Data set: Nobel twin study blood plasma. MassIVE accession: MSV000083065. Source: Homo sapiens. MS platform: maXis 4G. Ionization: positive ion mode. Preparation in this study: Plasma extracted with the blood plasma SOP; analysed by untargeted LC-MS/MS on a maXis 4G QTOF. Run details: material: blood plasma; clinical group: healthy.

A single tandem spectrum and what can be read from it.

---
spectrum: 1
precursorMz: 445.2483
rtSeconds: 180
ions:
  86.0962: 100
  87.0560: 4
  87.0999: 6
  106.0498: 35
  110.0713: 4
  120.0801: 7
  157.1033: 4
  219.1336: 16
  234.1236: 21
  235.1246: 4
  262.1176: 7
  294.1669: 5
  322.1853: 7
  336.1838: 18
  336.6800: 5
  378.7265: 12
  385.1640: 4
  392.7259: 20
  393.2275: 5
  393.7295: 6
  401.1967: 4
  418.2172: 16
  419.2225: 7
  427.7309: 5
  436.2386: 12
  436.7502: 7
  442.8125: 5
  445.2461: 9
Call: Fragments: 120.0801 C8H10N+, 106.0498 C3H8NO3+, 87.0560 C3H7N2O+, 86.0962 C5H12N+. Tentative composition C28H33N2O3+.
